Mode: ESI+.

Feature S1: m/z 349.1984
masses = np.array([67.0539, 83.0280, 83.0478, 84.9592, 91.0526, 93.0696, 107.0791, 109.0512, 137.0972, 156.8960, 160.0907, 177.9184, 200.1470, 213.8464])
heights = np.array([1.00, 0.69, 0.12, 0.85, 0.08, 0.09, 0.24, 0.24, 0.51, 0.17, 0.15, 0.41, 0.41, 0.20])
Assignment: Low-mass fragments fit 93.0696 C7H9+, 67.0539 C5H7+. Observed at 4.9 min.

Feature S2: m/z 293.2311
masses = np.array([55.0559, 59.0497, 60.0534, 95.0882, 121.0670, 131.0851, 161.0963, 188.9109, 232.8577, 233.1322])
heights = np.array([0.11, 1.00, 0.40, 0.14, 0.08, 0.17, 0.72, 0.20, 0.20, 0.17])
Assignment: Low-mass fragments fit 59.0497 C3H7O+. Observed at 4.8 min.

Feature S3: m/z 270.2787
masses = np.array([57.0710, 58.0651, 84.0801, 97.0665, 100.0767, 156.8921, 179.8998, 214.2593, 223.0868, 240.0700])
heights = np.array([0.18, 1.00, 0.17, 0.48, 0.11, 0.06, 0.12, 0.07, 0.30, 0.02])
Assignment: Ion formula probably C17H36NO+. Observed at 4.7 min.

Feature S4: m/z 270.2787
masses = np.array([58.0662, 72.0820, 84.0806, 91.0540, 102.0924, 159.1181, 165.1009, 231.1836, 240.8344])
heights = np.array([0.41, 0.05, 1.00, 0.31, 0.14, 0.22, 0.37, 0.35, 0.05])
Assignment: Ion formula C17H36NO+; adduct and structure open. Observed at 4.8 min.

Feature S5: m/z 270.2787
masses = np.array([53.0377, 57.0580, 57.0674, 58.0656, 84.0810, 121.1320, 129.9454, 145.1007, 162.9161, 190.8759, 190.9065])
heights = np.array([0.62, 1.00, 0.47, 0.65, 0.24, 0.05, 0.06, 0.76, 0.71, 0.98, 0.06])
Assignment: Ion formula probably C17H36NO+. Observed at 4.8 min.

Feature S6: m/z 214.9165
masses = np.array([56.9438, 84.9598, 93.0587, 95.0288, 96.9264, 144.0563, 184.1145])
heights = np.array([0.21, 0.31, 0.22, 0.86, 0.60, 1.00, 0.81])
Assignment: Ion formula probably C3H2Cl2N2O3P+. This scan alone may not settle the call. Some main peaks are unassigned, so the spectrum may be mixed. Observed at 4.8 min.

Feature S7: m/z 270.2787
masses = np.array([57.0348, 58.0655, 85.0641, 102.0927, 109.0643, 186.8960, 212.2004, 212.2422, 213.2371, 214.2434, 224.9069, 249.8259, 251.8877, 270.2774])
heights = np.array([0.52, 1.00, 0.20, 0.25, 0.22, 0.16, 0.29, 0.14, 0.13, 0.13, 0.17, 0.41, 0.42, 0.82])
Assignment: Ion formula probably C17H36NO+. Observed at 4.8 min.

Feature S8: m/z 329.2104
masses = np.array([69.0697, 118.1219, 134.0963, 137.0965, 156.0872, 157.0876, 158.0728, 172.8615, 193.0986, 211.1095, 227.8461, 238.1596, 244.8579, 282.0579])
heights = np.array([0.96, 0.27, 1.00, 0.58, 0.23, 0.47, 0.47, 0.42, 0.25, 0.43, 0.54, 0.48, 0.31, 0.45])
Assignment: Ion formula probably C21H29O3+. This scan alone may not settle the call. Some main peaks are unassigned, so the spectrum may be mixed. Observed at 4.9 min.

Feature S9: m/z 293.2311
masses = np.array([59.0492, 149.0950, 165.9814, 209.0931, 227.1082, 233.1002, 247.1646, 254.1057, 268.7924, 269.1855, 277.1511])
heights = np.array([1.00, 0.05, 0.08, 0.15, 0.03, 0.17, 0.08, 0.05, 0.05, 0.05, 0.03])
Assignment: Low-mass fragments fit 59.0492 C3H7O+. Tentative formulas, best first: C15H33O5+ 0.25. Observed at 4.8 min.

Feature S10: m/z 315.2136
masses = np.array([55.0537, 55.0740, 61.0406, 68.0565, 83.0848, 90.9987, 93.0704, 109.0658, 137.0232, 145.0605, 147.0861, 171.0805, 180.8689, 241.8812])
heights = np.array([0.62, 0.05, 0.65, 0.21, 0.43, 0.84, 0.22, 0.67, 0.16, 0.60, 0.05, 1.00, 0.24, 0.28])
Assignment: Low-mass fragments fit 93.0704 C7H9+, 83.0848 C6H11+, 55.0537 C4H7+. Observed at 4.8 min.

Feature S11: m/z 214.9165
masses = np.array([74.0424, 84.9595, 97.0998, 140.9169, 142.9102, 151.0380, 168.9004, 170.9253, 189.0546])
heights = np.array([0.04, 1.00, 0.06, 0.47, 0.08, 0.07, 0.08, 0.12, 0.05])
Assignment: Reads as inorganic or metal-containing ion. Estimated probability 0.80. Observed at 4.8 min.

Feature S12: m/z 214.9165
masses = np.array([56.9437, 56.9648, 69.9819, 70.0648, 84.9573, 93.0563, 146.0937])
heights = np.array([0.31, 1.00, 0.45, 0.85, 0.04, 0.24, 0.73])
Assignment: Ion formula probably C3H2Cl2N2O3P+. This scan alone may not settle the call. Some main peaks are unassigned, so the spectrum may be mixed. Observed at 4.9 min.

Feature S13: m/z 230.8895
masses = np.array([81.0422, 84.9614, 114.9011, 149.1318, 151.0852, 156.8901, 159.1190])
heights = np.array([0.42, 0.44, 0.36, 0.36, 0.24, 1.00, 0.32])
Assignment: Reads as inorganic or metal-containing ion. This scan alone may not settle the call. Estimated probability 0.78. Observed at 4.8 min.

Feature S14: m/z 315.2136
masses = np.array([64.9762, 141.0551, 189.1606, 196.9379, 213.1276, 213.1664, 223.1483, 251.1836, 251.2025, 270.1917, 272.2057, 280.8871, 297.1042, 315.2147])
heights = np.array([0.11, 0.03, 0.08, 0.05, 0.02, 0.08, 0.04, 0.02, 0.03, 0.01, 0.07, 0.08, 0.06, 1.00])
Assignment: Neutral losses: CH3NO to 270.1917. Observed at 4.7 min.

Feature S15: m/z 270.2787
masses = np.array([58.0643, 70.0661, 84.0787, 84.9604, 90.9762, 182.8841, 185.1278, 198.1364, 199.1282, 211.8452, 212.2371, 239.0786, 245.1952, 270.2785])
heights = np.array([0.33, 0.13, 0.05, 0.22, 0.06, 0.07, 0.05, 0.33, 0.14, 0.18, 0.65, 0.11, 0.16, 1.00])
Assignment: Ion formula probably C17H36NO+. Observed at 4.8 min.

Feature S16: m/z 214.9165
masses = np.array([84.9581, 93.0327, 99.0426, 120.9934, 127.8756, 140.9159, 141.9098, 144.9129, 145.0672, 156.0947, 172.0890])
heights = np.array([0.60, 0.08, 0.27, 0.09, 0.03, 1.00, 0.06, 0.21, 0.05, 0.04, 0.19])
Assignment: Reads as inorganic or metal-containing ion. Estimated probability 0.80. Observed at 4.9 min.

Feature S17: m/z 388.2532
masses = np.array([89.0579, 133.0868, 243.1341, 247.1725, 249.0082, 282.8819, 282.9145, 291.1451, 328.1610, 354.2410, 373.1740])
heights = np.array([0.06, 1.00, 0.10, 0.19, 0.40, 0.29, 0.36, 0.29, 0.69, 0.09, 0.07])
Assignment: Ion formula probably C16H38NO9+. Some main peaks are unassigned, so the spectrum may be mixed. Observed at 4.8 min.

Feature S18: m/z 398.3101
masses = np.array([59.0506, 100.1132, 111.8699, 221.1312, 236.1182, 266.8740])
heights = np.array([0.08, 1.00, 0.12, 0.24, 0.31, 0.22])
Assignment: Ion formula C19H44NO7+; adduct and structure open. This scan alone may not settle the call. Observed at 4.7 min.

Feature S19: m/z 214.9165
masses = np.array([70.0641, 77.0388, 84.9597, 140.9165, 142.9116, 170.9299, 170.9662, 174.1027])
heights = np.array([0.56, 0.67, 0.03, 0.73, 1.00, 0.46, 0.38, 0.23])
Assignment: Reads as inorganic or metal-containing ion. Estimated probability 0.65. Observed at 4.7 min.

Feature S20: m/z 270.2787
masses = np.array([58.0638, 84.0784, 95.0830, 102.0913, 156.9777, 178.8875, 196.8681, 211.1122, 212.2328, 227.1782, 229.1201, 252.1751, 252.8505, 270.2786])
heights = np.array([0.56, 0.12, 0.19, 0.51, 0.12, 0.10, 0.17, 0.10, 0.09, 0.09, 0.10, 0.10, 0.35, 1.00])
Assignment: Ion formula probably C17H36NO+. This scan alone may not settle the call. Observed at 4.9 min.

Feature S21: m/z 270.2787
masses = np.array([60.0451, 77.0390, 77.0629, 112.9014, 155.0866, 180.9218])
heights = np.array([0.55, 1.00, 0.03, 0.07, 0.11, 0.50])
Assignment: Ion formula probably C17H36NO+. Observed at 4.7 min.

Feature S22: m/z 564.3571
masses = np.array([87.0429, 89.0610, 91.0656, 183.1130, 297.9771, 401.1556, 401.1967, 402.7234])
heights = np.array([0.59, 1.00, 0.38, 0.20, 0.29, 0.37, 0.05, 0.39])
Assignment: Ion formula probably C24H54NO13+. This scan alone may not settle the call. Some main peaks are unassigned, so the spectrum may be mixed. Observed at 4.8 min.

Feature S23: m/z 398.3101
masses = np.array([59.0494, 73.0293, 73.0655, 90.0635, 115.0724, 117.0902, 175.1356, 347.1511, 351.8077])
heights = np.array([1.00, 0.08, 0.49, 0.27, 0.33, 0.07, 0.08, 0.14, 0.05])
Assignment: Ion C19H44NO7+, likely [M+NH4]+ of C19H40O7; structure open. Class: Organooxygen compounds. This scan alone may not settle the call. Estimated probability 0.90. Observed at 4.7 min.
Annotated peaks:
117.0902 C6H13O2+
73.0655 C4H9O+
73.0293 C3H5O2+
59.0494 C3H7O+

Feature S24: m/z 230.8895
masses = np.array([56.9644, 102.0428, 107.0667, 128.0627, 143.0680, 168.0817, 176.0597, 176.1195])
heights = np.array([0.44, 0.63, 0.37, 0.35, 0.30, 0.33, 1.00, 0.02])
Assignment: Reads as inorganic or metal-containing ion. This scan alone may not settle the call. Estimated probability 0.78. Observed at 4.9 min.

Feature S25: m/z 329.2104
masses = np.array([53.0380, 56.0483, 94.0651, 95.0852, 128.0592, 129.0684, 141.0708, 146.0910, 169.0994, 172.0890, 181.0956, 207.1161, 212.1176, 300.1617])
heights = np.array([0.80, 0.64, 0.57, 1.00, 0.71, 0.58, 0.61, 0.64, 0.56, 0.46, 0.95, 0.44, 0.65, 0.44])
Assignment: Ion C21H29O3+, likely [M+H]+ of C21H28O3; structure open. Some main peaks are unassigned, so the spectrum may be mixed. Observed at 4.9 min.

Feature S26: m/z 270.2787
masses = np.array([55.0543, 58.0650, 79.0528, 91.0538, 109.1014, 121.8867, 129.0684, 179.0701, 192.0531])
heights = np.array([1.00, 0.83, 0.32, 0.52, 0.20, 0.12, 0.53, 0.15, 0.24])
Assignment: Ion formula probably C17H36NO+. Estimated probability 0.65. Observed at 4.8 min.
Annotated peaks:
109.1014 C8H13+
58.0650 C3H8N+
55.0543 C4H7+

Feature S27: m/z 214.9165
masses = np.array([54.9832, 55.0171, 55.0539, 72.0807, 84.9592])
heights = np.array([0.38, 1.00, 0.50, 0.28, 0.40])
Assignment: Ion formula probably C3H2Cl2N2O3P+. This scan alone may not settle the call. Some main peaks are unassigned, so the spectrum may be mixed. Observed at 4.9 min.

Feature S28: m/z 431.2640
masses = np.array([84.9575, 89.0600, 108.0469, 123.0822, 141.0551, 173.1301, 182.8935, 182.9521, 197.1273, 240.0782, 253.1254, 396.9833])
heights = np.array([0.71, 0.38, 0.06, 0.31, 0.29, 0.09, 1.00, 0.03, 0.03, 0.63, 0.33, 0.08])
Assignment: Low-mass fragments fit 141.0551 C7H9O3+, 89.0600 C4H9O2+. Often a marker: 89.0600 (polyethylene glycol unit); isomers are possible. Observed at 4.9 min.

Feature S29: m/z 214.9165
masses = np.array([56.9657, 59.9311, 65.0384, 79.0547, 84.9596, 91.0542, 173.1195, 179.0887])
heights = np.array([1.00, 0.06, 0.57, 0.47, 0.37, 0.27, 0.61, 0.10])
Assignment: Ion formula probably C3H2Cl2N2O3P+. This scan alone may not settle the call. Some main peaks are unassigned, so the spectrum may be mixed. Observed at 4.8 min.

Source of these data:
MS platform: 6545 Q-TOF LC/MS
Sample: run type: blank
Project: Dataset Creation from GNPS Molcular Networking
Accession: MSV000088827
